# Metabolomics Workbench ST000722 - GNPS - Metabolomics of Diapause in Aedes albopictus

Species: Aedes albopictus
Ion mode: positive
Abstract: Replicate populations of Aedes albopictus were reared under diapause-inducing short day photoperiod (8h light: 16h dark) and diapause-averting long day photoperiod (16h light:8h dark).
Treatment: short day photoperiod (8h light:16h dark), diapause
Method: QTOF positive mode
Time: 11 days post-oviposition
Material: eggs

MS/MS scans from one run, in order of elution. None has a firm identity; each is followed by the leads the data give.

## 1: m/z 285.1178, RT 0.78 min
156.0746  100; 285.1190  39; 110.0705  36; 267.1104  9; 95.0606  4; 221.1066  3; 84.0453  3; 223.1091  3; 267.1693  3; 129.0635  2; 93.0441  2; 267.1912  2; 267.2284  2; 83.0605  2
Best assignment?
Neutral losses: C5H7NO3 to 156.0746. Fragments with one fitting formula: 110.0705 C5H8N3+. No confident formula. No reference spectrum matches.

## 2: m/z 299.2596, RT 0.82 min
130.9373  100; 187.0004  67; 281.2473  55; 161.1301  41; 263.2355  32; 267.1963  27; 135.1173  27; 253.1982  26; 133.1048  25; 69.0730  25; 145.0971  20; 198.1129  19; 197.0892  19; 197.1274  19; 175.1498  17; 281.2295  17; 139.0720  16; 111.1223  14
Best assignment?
No confident formula. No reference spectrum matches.

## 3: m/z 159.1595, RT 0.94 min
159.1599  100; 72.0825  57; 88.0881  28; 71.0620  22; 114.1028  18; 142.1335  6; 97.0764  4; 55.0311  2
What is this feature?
Ion C7H19N4+, likely [M+H]+ of C7H18N4; structure open.

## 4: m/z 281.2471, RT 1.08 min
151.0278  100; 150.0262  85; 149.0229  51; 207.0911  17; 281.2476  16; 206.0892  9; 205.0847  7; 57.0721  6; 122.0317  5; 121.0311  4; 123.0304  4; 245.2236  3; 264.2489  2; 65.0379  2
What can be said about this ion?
Tentative composition C18H33O2+. The call may need more than this one scan. Much of the strong signal is not assigned to this ion.

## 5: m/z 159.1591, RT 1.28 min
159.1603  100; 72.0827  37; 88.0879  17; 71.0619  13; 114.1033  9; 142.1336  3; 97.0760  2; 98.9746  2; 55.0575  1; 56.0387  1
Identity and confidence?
Ion C7H19N4+, likely [M+H]+ of C7H18N4; structure open.

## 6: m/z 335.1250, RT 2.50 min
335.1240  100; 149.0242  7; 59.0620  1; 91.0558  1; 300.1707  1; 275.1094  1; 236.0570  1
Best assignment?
Tentative composition C19H20NaO4+. This ion alone may not settle the call.

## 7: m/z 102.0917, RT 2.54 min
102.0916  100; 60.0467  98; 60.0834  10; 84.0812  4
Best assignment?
Tentative composition C5H12NO+.

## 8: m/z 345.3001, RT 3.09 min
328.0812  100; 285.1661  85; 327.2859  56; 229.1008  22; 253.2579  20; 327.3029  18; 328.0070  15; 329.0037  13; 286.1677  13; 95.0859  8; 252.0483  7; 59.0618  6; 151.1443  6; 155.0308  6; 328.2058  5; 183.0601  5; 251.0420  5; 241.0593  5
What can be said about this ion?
Composition C20H41O4+; not identified further. Much of the strong signal is not assigned to this ion.

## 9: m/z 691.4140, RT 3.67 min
413.2655  100; 691.4156  33 <precursor>; 301.1402  26 <C16H22NaO4+>
What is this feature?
Tentative composition C40H60NaO8+. A better scan would help confirm this.

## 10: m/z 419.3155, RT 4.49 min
419.3154  100 <precursor>; 149.0234  65 <C8H5O3+>; 275.1656  17; 293.1762  16; 71.0863  12 <C5H11+>; 127.1472  11 <C9H19+>; 85.1024  10; 167.0330  6 <C8H7O4+>; 57.0727  4
What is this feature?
[M+H]+ of C26H42O4; probably Diisononyl phthalate, CC(C)CCCCCCOC(=O)c1ccccc1C(=O)OCCCCCCC(C)C or a near isomer. Class: Benzene and substituted derivatives.
Candidates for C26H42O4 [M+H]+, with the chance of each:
- Diisononyl phthalate, CC(C)CCCCCCOC(=O)c1ccccc1C(=O)OCCCCCCC(C)C, p=0.48
- Bis(3,5,5-trimethylhexyl) phthalate, CC(CCOC(=O)c1ccccc1C(=O)OCCC(C)CC(C)(C)C)CC(C)(C)C, p=0.08
- not listed, p=0.44

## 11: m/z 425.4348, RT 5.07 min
425.4346  100 <precursor>; 407.4237  51 <C28H55O+ (loss of H2O)>; 389.4142  34 <C28H53+ (loss of 2 H2O)>; 95.0854  13 <C7H11+>; 97.1032  10; 125.1327  9 <C9H17+>; 81.0716  8; 151.1505  7; 69.0707  6 <C5H9+>; 137.1337  6; 123.1148  6; 67.0584  6; 109.0992  6; 57.0739  5; 83.0863  5 <C6H11+>; 111.1165  4 <C8H15+>; 85.1002  4 <C6H13+>; 333.3671  4
What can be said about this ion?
Ion C28H57O2+, likely [M+H]+ of C28H56O2; structure open. Class: Fatty Acyls.
Candidates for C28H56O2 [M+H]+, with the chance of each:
- 16-hydroxy-26-methylheptacosan-2-one, CC(=O)CCCCCCCCCCCCCC(O)CCCCCCCCCC(C)C, p=0.06
- cyclooctacosane-1,2-diol, OC1CCCCCCCCCCCCCCCCCCCCCCCCCCC1O, p=0.04
- not listed, p=0.90

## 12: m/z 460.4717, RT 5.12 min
425.4349  100 <C28H57O2+ (loss of H2O + NH3)>; 407.4233  63 <C28H55O+ (loss of 2 H2O + NH3)>; 443.4420  56; 389.4155  36 <C28H53+ (loss of H9NO3)>; 460.4698  24 <precursor>; 97.1023  6; 95.0856  6 <C7H11+>; 81.0704  6 <C6H9+>; 109.0990  6; 123.1153  5; 83.0868  5; 333.3582  4; 443.2717  4; 111.1162  4 <C8H15+>; 137.1327  4; 125.1331  4; 151.1487  3; 69.0701  3
What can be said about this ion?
Ion C28H62NO3+, likely [M+NH4]+ of C28H58O3; structure open. Class: Fatty Acyls.
Candidates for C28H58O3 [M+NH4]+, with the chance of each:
- OCCCCCCCCCCCCCCCCCCCCCCCCCCC(O)CO (in silico), p=0.09
- octacosane-1,3,27-triol, CC(O)CCCCCCCCCCCCCCCCCCCCCCCC(O)CCO, p=0.09
- not listed, p=0.82

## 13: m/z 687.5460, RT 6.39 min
687.5449  100 <precursor>; 546.5237  94 <C36H68NO2+ (loss of C2H8NO4P)>; 528.5143  75 <C36H66NO+ (loss of C2H10NO5P)>; 669.5313  42 <C38H74N2O5P+ (loss of H2O)>; 234.2206  27 <C16H28N+>; 524.4838  3; 626.5084  2; 217.1945  2; 262.2630  2
Best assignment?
Probably PE-Cer 36:2;O2, C38H75N2O6P, as [M+H]+.

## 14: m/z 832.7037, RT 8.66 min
561.4509  100 <C35H61O5+>; 832.7017  88 <precursor>; 815.6758  55 <C51H91O7+ (loss of NH3)>; 547.4713  35 <C35H63O4+>; 589.4824  22 <C37H65O5+>; 533.4173  11 <C33H57O5+>; 519.4379  7 <C33H59O4+>; 575.5014  4 <C37H67O4+>; 251.2001  3; 587.4644  2
Annotation?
Tentative composition C51H94NO7+.

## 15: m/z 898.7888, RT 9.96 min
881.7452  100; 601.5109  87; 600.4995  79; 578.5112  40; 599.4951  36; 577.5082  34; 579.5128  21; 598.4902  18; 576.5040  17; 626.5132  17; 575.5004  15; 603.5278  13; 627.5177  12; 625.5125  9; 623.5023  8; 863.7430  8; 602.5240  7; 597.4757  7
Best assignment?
Composition C57H104NO6+; not identified further.

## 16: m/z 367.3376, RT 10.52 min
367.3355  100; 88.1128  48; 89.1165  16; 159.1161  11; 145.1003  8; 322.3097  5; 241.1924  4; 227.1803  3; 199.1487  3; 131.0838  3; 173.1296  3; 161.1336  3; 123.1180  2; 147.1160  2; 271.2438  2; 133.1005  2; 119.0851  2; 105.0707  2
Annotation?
Fragments with one fitting formula: 159.1161 C12H15+, 145.1003 C11H13+, 88.1128 C5H14N+. No confident formula. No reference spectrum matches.

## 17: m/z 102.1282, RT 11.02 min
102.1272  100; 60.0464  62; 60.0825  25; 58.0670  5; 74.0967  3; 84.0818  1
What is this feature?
Tentative composition C6H16N+. Possibly formed in the source.

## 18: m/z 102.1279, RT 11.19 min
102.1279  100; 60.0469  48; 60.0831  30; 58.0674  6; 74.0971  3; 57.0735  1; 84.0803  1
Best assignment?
Tentative composition C6H16N+.
